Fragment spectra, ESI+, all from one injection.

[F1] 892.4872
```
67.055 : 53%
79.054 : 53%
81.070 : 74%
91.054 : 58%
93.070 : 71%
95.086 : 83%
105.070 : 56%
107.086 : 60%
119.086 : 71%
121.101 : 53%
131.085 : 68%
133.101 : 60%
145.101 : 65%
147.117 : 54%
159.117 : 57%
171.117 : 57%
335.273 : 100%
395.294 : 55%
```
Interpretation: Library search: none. Formula: undetermined. Small ions: 171.117 C13H15+, 159.117 C12H15+, 147.117 C11H15+, 145.101 C11H13+, 131.085 C10H11+, 121.101 C9H13+, 119.086 C9H11+, 107.086 C8H11+, 105.070 C8H9+, 95.086 C7H11+, 93.070 C7H9+, 91.054 C7H7+, 81.070 C6H9+, 79.054 C6H7+, 67.055 C5H7+. It comes off at 417 s.

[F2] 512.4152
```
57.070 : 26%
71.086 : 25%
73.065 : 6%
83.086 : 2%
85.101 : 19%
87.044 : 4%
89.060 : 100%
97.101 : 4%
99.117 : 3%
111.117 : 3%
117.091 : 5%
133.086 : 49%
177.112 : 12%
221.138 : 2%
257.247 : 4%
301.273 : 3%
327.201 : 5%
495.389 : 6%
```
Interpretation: Tentatively Dodecylheptaglycol, CCCCCCCCCCCCOCCOCCOCCOCCOCCOCCOCCO or a related isomer (C26H54O8, [M+NH4]+). Likely class: Organooxygen compounds. It comes off at 418 s.
Candidates for C26H54O8 [M+NH4]+, with the chance of each: Dodecylheptaglycol, CCCCCCCCCCCCOCCOCCOCCOCCOCCOCCOCCO 0.54 | not listed 0.46
Fragment ions: 495.389 = C26H55O8+ (NH3 lost) | 327.201 = C14H31O8+ (C12H27N lost) | 257.247 = C16H33O2+ | 177.112 = C8H17O4+ | 117.091 = C6H13O2+ | 89.060 = C4H9O2+ | 85.101 = C6H13+ | 73.065 = C4H9O+ | 71.086 = C5H11+ | 57.070 = C4H9+

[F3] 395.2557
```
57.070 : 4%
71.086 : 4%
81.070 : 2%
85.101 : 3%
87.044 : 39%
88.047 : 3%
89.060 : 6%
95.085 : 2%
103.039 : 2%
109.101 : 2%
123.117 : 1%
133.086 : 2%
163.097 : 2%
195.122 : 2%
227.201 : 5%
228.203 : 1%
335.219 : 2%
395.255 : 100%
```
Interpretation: Best ion formula, uncertain: C24H36NaO3+. Another ion of the same compound would help confirm this. It comes off at 418 s.
Fragment ions: 395.255 = precursor | 227.201 = C14H27O2+ (C10H9NaO lost) | 109.101 = C8H13+ | 103.039 = C4H7O3+ | 95.085 = C7H11+ | 87.044 = C4H7O2+ | 85.101 = C6H13+ | 81.070 = C6H9+ | 71.086 = C5H11+ | 57.070 = C4H9+

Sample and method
Sample origin: Homo sapiens
Instrument: Q Exactive
Study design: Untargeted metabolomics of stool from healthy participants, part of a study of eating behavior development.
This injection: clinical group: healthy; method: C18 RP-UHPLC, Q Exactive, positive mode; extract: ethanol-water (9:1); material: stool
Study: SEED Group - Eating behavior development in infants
